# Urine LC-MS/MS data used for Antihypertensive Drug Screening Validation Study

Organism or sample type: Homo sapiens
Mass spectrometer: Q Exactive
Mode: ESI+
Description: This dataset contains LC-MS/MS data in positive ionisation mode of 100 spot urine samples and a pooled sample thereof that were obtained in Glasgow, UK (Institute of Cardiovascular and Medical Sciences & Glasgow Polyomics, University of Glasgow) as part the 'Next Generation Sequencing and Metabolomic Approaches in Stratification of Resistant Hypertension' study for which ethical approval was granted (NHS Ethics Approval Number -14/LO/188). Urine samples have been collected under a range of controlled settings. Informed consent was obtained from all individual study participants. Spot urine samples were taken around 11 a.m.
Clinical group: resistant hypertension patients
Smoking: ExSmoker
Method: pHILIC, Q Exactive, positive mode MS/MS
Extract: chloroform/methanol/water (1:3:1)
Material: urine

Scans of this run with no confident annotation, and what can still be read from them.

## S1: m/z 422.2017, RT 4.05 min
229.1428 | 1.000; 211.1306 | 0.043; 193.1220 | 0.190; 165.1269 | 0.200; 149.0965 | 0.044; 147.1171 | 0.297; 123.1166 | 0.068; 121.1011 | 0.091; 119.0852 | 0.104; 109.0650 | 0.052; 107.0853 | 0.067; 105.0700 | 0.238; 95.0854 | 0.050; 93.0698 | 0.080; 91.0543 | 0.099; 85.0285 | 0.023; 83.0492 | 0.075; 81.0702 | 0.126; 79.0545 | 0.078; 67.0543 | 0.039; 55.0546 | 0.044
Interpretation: By mass alone: 165.1269 C11H17O+, 147.1171 C11H15+, 123.1166 C9H15+, 121.1011 C9H13+, 119.0852 C9H11+, 109.0650 C7H9O+, 107.0853 C8H11+, 105.0700 C8H9+, 93.0698 C7H9+, 91.0543 C7H7+, 83.0492 C5H7O+, 81.0702 C6H9+, 79.0545 C6H7+.

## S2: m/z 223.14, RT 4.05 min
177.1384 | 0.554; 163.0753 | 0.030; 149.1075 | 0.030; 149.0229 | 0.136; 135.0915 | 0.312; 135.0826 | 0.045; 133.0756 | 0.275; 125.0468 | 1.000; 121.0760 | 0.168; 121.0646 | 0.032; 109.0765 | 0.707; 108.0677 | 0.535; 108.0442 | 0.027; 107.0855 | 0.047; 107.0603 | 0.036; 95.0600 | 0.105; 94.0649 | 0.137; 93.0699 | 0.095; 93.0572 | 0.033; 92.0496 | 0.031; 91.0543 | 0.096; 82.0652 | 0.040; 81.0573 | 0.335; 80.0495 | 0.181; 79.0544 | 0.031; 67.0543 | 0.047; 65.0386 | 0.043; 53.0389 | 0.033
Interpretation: No annotation.

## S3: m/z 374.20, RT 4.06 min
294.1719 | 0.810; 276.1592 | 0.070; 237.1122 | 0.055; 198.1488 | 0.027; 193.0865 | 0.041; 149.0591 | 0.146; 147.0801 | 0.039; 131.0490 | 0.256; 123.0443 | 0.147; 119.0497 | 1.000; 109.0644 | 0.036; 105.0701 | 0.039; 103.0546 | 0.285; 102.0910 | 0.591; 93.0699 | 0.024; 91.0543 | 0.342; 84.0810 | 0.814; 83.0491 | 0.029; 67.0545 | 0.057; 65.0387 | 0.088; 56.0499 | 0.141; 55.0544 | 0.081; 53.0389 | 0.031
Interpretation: By mass alone: 123.0443 C7H7O2+, 103.0546 C8H7+, 102.0910 C5H12NO+, 91.0543 C7H7+, 84.0810 C5H10N+, 67.0545 C5H7+, 65.0387 C5H5+, 56.0499 C3H6N+, 55.0544 C4H7+.

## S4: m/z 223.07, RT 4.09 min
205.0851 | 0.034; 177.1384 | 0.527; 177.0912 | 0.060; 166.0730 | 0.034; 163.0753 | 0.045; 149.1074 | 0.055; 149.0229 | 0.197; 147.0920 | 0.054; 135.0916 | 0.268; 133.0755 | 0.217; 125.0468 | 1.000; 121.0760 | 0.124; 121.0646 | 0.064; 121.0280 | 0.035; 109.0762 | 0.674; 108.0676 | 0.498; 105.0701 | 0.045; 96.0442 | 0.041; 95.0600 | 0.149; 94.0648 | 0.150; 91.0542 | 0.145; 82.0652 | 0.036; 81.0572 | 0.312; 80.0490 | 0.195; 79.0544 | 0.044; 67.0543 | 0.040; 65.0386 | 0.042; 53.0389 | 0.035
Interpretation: By mass alone: 149.0229 C8H5O3+, 147.0920 C9H11N2+, 135.0916 C8H11N2+, 121.0760 C7H9N2+, 121.0646 C8H9O+, 109.0762 C6H9N2+, 95.0600 C5H7N2+, 94.0648 C6H8N+, 91.0542 C7H7+, 80.0490 C5H6N+.

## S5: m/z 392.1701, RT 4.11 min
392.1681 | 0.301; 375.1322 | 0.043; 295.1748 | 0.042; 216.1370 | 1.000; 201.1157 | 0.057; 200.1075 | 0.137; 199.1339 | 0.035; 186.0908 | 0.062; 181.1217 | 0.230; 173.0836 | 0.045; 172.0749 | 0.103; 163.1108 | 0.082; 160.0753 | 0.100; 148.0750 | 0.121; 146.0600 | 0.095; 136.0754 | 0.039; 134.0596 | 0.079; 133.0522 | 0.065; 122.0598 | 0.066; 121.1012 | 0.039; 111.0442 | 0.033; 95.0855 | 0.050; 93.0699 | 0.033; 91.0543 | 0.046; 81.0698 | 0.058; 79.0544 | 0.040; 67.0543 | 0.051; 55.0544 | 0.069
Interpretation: By mass alone: 160.0753 C10H10NO+, 134.0596 C8H8NO+, 122.0598 C7H8NO+, 81.0698 C6H9+, 67.0543 C5H7+, 55.0544 C4H7+.

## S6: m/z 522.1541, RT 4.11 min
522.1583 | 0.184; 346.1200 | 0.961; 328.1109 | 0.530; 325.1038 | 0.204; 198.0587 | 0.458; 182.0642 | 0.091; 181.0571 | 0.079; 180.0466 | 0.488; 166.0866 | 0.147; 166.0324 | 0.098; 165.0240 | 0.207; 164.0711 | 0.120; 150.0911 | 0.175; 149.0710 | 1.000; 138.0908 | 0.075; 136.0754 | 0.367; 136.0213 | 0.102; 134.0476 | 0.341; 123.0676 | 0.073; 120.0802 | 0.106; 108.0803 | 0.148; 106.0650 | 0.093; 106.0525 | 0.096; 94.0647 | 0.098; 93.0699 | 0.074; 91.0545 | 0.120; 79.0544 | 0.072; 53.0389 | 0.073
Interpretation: By mass alone: 166.0866 C9H12NO2+, 150.0911 C9H12NO+, 136.0754 C8H10NO+, 108.0803 C7H10N+, 106.0650 C7H8N+, 94.0647 C6H8N+, 93.0699 C7H9+, 91.0545 C7H7+, 79.0544 C6H7+, 53.0389 C4H5+.

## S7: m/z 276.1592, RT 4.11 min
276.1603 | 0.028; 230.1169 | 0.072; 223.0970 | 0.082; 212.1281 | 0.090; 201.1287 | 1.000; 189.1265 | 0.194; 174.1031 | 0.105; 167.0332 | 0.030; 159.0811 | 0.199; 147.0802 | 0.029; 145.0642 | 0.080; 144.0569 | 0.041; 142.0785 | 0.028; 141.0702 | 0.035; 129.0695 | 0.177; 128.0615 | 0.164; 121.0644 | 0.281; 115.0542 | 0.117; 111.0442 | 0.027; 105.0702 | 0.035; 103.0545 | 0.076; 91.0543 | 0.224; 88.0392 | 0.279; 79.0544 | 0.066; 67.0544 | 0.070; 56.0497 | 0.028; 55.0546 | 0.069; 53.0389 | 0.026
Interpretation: By mass alone: 129.0695 C10H9+, 121.0644 C8H9O+, 115.0542 C9H7+, 103.0545 C8H7+, 91.0543 C7H7+, 88.0392 C3H6NO2+, 79.0544 C6H7+, 67.0544 C5H7+, 55.0546 C4H7+.

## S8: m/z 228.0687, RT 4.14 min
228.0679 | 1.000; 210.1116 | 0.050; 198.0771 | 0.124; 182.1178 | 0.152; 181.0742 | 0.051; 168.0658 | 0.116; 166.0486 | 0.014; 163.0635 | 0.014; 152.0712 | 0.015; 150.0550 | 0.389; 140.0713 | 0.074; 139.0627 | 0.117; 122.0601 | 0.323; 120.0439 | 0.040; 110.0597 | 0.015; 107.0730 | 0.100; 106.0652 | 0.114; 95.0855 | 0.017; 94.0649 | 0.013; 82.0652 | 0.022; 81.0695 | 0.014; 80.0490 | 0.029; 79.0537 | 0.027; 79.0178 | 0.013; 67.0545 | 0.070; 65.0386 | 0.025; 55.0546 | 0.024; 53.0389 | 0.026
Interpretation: By mass alone: 168.0658 C8H10NO3+, 122.0601 C7H8NO+, 120.0439 C7H6NO+, 106.0652 C7H8N+, 82.0652 C5H8N+, 80.0490 C5H6N+, 79.0537 C6H7+, 67.0545 C5H7+, 65.0386 C5H5+, 55.0546 C4H7+, 53.0389 C4H5+.

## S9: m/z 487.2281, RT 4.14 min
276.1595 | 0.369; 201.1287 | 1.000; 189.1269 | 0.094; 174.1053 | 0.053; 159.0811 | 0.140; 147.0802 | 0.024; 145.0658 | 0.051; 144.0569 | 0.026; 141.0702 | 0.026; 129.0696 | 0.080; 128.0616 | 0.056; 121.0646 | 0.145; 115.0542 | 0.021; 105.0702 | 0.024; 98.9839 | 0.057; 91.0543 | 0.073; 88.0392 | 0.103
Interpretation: By mass alone: 129.0696 C10H9+, 121.0646 C8H9O+, 91.0543 C7H7+, 88.0392 C3H6NO2+.

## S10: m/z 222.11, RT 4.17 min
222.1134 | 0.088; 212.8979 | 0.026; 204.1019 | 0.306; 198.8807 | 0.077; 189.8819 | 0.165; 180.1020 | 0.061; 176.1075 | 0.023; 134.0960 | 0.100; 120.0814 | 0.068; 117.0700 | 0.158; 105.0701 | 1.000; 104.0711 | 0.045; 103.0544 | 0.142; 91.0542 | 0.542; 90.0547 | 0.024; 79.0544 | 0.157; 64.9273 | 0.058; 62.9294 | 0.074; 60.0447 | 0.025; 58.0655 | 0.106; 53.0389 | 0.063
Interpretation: By mass alone: 79.0544 C6H7+, 58.0655 C3H8N+, 53.0389 C4H5+.

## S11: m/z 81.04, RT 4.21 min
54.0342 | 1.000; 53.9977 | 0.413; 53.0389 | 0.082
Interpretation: No confident match or formula.

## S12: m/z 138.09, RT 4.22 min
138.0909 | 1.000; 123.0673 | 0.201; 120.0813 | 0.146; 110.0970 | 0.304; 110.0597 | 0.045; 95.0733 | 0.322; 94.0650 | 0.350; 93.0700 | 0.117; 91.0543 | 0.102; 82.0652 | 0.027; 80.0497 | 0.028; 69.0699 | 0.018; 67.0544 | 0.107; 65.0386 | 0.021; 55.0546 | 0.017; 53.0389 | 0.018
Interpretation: By mass alone: 120.0813 C8H10N+, 110.0597 C6H8NO+, 94.0650 C6H8N+, 93.0700 C7H9+, 91.0543 C7H7+, 82.0652 C5H8N+, 80.0497 C5H6N+, 69.0699 C5H9+, 67.0544 C5H7+, 65.0386 C5H5+, 53.0389 C4H5+.

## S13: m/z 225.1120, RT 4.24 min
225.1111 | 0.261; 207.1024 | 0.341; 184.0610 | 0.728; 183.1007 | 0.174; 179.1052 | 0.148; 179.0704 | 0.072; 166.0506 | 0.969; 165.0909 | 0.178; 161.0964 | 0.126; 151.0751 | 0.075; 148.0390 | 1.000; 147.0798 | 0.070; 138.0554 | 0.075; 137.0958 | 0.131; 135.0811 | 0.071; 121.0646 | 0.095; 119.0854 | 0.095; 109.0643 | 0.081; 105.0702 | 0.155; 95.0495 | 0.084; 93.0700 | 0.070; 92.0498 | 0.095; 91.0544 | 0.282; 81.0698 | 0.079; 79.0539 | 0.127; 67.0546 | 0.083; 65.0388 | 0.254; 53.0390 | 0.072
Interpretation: By mass alone: 137.0958 C9H13O+, 121.0646 C8H9O+, 119.0854 C9H11+, 109.0643 C7H9O+, 105.0702 C8H9+, 95.0495 C6H7O+, 93.0700 C7H9+, 92.0498 C6H6N+, 91.0544 C7H7+, 81.0698 C6H9+, 79.0539 C6H7+, 67.0546 C5H7+, 65.0388 C5H5+, 53.0390 C4H5+.

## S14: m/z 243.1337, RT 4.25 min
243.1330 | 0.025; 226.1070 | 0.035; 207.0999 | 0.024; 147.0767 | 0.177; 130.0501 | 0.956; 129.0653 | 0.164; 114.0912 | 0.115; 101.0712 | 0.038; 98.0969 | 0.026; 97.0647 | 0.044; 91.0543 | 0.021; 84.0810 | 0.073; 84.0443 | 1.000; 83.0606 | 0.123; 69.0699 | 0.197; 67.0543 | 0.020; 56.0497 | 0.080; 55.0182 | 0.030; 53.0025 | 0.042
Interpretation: By mass alone: 147.0767 C5H11N2O3+, 130.0501 C5H8NO3+, 114.0912 C6H12NO+, 84.0810 C5H10N+, 84.0443 C4H6NO+, 83.0606 C4H7N2+, 69.0699 C5H9+, 56.0497 C3H6N+.

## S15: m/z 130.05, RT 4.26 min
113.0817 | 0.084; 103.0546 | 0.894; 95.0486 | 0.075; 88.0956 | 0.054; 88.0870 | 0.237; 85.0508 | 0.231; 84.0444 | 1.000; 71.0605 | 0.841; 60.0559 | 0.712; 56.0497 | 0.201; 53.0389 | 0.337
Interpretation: By mass alone: 84.0444 C4H6NO+, 56.0497 C3H6N+, 53.0389 C4H5+.

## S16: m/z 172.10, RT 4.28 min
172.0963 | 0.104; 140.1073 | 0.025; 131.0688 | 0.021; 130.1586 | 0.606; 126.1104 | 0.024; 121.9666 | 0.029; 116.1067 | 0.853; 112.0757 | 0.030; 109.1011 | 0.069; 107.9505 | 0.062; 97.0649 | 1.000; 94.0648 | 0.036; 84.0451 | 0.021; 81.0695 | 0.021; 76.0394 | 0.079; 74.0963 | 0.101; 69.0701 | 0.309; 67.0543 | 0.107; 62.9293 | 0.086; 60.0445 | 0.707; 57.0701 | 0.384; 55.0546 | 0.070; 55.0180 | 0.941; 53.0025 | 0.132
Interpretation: By mass alone: 109.1011 C8H13+.

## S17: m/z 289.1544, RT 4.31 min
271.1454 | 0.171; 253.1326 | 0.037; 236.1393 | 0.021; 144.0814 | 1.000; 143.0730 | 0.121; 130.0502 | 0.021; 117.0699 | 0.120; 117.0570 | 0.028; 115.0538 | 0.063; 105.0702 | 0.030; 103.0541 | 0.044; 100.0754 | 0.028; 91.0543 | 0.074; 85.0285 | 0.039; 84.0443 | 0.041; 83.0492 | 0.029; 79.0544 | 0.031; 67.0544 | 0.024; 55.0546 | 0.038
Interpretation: By mass alone: 117.0699 C9H9+, 115.0538 C9H7+, 91.0543 C7H7+.

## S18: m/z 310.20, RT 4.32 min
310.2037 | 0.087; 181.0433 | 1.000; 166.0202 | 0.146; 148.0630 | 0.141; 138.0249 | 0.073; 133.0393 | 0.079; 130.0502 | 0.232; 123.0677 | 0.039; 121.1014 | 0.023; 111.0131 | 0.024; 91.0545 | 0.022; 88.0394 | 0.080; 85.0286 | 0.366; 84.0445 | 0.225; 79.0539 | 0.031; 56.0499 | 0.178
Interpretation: By mass alone: 130.0502 C5H8NO3+, 88.0394 C3H6NO2+, 85.0286 C4H5O2+, 84.0445 C4H6NO+, 56.0499 C3H6N+.

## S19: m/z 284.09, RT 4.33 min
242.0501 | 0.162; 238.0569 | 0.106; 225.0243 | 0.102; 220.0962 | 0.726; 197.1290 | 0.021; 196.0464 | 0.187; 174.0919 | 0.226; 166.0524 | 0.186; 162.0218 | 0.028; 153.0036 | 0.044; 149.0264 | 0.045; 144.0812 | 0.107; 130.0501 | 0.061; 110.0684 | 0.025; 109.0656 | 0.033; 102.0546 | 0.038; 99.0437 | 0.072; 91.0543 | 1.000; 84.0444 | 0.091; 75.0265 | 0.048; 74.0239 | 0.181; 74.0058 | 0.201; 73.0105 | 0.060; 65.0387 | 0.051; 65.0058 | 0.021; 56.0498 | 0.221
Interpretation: By mass alone: 144.0812 C10H10N+, 130.0501 C5H8NO3+, 99.0437 C5H7O2+, 91.0543 C7H7+, 84.0444 C4H6NO+, 74.0239 C2H4NO2+, 65.0387 C5H5+, 56.0498 C3H6N+.
